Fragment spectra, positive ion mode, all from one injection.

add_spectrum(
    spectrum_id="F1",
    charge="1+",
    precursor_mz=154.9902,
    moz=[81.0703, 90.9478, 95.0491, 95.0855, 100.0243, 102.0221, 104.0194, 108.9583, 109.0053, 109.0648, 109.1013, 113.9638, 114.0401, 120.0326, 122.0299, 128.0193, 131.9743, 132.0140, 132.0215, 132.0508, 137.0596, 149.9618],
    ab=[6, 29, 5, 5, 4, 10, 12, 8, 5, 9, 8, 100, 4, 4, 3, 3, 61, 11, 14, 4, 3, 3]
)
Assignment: Probably not a sample metabolite as such: iron adduct ion, FeC4H7N2O+. Confidence 0.92. Retention time: 33 s.

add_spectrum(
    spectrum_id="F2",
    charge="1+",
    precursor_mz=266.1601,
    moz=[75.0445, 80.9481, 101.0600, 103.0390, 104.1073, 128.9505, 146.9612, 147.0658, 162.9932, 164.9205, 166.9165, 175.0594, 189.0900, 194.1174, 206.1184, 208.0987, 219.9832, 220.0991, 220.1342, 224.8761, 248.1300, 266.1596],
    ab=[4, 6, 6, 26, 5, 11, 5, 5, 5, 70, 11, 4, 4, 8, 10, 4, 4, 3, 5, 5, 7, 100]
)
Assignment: Tentative composition C11H24NO6+. Another ion of the same compound would help confirm this. Retention time: 43 s.

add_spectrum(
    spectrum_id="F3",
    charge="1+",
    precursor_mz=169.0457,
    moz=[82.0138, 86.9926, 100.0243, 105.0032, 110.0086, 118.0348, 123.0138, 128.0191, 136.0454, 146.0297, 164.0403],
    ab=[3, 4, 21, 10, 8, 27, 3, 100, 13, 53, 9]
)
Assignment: Probably not a sample metabolite as such: magnesium adduct ion, MgC5H9N2O3+. Confidence 0.93. Retention time: 34 s.

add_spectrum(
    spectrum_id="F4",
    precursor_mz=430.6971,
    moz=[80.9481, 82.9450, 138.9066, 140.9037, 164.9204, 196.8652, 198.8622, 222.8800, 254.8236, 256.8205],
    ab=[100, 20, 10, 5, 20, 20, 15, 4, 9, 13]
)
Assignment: Reads as inorganic or metal-containing ion. Confidence 0.80. Retention time: 41 s.

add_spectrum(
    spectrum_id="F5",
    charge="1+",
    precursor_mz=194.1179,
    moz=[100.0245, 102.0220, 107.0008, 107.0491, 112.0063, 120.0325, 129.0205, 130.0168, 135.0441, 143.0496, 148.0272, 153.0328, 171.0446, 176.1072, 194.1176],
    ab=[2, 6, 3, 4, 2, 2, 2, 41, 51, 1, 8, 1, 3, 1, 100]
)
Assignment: Tentative composition C11H16NO2+. Retention time: 41 s.

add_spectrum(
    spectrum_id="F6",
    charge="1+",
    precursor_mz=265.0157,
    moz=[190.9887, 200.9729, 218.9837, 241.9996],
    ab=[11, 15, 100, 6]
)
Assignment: Reads as metal adduct ion. Confidence 0.66. Retention time: 34 s.

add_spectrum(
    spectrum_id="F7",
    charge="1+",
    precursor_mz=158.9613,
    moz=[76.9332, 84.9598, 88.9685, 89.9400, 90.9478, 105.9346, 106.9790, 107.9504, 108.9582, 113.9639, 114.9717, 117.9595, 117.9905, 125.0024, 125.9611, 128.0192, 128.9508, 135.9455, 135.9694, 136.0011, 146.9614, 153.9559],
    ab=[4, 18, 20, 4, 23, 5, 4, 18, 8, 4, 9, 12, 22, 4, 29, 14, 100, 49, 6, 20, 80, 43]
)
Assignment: Reads as inorganic or metal-containing ion. Confidence 0.80. Retention time: 32 s.

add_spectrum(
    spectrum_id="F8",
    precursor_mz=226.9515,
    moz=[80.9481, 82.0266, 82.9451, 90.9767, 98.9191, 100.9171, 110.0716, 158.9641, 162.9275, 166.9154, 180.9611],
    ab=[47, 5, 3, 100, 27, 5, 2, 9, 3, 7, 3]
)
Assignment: Probably not a sample metabolite as such: salt cluster ion, C3HO4F3Na3+. Confidence 0.97. Retention time: 37 s.

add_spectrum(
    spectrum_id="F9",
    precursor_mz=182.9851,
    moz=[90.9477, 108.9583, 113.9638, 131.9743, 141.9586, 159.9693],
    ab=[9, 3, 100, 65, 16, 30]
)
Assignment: Reads as inorganic or metal-containing ion. Confidence 0.80. Retention time: 33 s.

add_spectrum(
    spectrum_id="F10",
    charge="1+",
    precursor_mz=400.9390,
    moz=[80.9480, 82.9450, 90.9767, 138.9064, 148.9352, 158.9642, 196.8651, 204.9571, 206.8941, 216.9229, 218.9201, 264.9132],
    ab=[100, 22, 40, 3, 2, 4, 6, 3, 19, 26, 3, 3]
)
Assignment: Reads as inorganic or metal-containing ion. Confidence 0.80. Retention time: 36 s.

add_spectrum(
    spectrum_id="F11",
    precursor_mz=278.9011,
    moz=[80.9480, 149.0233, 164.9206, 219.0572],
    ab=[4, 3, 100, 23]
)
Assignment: Reads as inorganic or metal-containing ion. Confidence 0.80. Retention time: 43 s.

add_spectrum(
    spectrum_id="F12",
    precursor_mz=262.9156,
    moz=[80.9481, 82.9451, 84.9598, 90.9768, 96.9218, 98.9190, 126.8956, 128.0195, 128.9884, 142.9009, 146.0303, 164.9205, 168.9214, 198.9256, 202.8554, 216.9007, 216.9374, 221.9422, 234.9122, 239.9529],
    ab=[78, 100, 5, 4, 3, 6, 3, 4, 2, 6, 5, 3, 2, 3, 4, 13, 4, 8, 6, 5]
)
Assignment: Reads as inorganic or metal-containing ion. Confidence 0.80. Retention time: 37 s.

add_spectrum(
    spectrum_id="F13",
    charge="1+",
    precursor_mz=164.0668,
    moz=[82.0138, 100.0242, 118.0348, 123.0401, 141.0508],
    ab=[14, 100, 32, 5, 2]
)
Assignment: Probably not a sample metabolite as such: magnesium adduct ion, MgC6H10N3O+. Confidence 0.56. Retention time: 34 s.

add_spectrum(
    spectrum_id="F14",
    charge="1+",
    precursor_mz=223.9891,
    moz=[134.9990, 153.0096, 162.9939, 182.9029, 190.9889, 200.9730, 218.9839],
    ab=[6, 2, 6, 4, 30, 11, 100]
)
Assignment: Reads as metal adduct ion. Confidence 0.58. Retention time: 36 s.

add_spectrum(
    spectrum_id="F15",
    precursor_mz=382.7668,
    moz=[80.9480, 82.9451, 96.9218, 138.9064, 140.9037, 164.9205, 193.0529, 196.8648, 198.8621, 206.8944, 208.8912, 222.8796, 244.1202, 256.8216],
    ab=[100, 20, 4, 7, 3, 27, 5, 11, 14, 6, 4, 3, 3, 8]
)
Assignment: Reads as inorganic or metal-containing ion. Confidence 0.80. Retention time: 39 s.

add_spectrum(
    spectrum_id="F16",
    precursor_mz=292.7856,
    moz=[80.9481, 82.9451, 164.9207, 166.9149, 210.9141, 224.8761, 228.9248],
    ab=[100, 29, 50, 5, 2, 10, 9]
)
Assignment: Reads as inorganic or metal-containing ion. Confidence 0.80. Retention time: 42 s.

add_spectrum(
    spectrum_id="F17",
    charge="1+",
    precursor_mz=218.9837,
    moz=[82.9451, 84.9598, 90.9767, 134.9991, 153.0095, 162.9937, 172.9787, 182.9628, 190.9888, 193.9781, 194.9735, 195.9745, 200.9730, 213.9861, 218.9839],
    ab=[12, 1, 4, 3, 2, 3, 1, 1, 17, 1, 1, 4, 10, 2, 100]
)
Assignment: Reads as inorganic or metal-containing ion. Confidence 0.80. Retention time: 35 s.

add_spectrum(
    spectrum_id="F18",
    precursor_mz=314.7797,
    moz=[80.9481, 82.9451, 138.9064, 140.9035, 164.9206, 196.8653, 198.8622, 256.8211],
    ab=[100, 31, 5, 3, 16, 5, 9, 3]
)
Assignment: Reads as inorganic or metal-containing ion. Confidence 0.80. Retention time: 41 s.

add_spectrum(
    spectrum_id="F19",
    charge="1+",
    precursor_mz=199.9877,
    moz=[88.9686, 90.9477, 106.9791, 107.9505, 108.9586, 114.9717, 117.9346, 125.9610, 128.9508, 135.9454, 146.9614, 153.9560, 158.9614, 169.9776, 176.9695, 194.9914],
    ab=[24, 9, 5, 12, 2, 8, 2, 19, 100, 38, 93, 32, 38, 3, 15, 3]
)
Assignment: Reads as inorganic or metal-containing ion. Confidence 0.80. Retention time: 32 s.

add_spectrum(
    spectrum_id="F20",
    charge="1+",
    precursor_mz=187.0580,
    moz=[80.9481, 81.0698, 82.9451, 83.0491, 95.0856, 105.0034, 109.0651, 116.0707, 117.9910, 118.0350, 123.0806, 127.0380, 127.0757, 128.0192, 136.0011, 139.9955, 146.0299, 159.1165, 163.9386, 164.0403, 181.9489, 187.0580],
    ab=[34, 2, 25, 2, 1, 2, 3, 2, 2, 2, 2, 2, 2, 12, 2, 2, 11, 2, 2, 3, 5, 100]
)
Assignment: Tentative composition C6H12NaO5+. This scan alone may not settle the call. Retention time: 42 s.

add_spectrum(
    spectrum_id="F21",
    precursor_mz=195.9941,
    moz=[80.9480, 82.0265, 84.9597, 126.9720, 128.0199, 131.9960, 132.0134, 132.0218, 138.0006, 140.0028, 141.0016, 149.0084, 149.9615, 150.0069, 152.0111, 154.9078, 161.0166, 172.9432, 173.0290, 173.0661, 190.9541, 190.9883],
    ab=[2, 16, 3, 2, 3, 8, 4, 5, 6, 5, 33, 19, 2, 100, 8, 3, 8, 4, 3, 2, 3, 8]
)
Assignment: Reads as inorganic or metal-containing ion. This scan alone may not settle the call. Confidence 0.77. Retention time: 35 s.

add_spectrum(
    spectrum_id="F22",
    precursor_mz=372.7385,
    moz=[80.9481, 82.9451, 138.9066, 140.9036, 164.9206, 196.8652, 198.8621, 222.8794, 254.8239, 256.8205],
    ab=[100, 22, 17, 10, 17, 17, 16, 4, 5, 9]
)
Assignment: Reads as inorganic or metal-containing ion. Confidence 0.80. Retention time: 40 s.

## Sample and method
Source given for the study: environmental samples
Mass spectrometer: Q Exactive
Study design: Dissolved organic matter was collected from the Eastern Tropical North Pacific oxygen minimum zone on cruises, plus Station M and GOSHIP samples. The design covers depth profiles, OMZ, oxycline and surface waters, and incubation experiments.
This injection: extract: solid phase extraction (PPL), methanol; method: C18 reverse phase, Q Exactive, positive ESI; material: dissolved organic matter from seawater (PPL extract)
Data set: Lab ETNP 2017 and 2018
Tags: DOM, marine metabolomes
MassIVE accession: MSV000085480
